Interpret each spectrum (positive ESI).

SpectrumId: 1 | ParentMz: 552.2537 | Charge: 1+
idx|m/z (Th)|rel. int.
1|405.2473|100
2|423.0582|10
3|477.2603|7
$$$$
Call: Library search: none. Formula candidates: C26H38N3O10+ (77% of fragment height). Retention 4212 s. Collision energy 35.

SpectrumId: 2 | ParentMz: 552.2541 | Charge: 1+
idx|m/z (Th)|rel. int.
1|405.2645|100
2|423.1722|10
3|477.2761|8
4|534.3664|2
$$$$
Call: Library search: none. No confident formula. Retention 4233 s. Collision energy 35.

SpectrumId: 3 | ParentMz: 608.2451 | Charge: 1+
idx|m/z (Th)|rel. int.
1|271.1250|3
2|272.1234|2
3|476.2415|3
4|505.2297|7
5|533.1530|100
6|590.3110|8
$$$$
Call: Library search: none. Formula candidates: C28H38N3O12+ (77% of fragment height). Retention 4250 s. Collision energy 35.

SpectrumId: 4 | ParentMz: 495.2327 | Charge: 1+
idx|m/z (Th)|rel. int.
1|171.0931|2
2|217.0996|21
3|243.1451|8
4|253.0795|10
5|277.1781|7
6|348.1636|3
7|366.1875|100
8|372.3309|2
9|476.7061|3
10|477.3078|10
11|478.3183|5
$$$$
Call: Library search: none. No confident formula. Retention 4267 s. Collision energy 35.

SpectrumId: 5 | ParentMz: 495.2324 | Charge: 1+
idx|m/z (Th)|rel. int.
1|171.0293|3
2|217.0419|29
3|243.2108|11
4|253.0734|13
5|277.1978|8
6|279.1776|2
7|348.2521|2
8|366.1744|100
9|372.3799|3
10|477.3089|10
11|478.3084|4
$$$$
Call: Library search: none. No confident formula. Retention 4268 s. Collision energy 35.

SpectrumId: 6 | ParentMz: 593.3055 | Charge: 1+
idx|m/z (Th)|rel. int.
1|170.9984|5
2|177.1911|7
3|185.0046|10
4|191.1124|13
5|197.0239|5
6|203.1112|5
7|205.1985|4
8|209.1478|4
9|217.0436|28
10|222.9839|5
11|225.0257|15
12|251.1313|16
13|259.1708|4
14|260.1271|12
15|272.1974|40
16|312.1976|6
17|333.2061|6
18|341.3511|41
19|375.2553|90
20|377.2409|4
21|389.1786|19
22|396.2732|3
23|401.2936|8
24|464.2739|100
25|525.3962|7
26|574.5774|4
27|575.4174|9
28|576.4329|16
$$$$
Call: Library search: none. No confident formula. Retention 4273 s. Collision energy 35.

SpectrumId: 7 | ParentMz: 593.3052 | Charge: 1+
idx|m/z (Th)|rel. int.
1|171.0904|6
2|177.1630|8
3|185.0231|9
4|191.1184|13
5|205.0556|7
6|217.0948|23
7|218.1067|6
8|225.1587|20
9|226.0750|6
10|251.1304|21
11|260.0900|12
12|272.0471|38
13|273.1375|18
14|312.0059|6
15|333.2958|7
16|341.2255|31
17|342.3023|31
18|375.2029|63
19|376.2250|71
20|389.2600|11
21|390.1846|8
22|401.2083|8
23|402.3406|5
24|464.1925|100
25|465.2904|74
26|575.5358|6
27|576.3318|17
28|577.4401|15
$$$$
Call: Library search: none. No confident formula. Retention 4280 s. Collision energy 35.

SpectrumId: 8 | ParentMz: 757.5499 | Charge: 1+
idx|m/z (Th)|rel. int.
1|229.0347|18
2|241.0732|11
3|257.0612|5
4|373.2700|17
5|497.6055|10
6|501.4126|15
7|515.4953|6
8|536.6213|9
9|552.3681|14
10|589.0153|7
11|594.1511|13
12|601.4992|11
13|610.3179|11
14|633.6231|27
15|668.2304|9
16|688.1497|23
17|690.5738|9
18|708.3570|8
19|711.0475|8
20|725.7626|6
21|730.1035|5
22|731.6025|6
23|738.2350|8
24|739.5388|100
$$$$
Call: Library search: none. Formula candidates: C41H78N2O8P+ (42% of fragment height). If right, neutral C41H77N2O8P, [M+H]+. Under C41H78N2O8P+: peaks explained: 739.5388 C41H76N2O7P+, 373.2700 C19H37N2O5+, 241.0732 C10H14N2O3P+. Precursor loses H2O to 739.5388. Retention 4280 s. Collision energy 35.

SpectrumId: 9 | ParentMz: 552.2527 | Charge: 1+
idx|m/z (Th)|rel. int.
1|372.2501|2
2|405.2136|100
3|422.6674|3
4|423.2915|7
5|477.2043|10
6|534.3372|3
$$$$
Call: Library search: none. Formula candidates: C33H37F3NOS+ (85% of fragment height). Retention 4284 s. Collision energy 35.

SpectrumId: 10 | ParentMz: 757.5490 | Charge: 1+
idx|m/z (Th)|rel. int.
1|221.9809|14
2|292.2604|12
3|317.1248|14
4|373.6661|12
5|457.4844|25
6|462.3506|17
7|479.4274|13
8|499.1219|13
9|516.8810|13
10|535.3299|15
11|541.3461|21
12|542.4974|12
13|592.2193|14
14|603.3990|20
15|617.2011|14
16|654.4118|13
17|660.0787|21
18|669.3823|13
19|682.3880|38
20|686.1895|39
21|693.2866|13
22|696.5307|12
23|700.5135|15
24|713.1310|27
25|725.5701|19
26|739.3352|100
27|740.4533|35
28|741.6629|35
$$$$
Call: Best ion formula, uncertain: C41H78N2O8P+. Some main peaks are unassigned, so the spectrum may be mixed. Retention 4285 s. Collision energy 35.

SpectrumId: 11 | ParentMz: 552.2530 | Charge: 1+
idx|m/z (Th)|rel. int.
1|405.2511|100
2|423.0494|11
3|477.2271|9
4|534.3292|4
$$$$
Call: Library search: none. Formula candidates: C33H37F3NOS+ (71% of fragment height). Retention 4287 s. Collision energy 35.

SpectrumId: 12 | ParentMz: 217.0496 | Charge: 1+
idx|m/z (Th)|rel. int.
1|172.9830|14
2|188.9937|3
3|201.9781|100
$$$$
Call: Best ion formula, uncertain: C12H9O4+. This scan alone may not settle the call. Some main peaks are unassigned, so the spectrum may be mixed. Retention 4289 s. Collision energy 35.

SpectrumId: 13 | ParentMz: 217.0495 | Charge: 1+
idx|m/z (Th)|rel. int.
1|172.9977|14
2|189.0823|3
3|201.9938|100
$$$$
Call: Best ion formula, uncertain: C12H9O4+. This scan alone may not settle the call. Some main peaks are unassigned, so the spectrum may be mixed. Retention 4291 s. Collision energy 35.

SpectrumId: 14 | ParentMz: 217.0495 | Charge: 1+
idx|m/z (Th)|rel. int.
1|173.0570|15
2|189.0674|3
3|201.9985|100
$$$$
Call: Best ion formula, uncertain: C12H9O4+. This scan alone may not settle the call. Some main peaks are unassigned, so the spectrum may be mixed. Retention 4294 s. Collision energy 35.

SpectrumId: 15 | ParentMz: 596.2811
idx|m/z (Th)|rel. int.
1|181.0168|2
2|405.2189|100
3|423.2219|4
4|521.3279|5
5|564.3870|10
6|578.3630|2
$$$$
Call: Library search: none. Formula candidates: C28H42N3O11+ (55% of fragment height). Retention 4294 s. Collision energy 35.

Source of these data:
Listed for the study as a whole: Petroselinum crispum, blank sample
Mass spectrometer: LTQ-FT (Thermo Fisher Scientific)
Sample: organism: Petroselinum crispum; treatment: cultivation shelf grown, 34S labeled; tissue: root; cultivar: Paramount
Project: LC-MS analysis of parsley
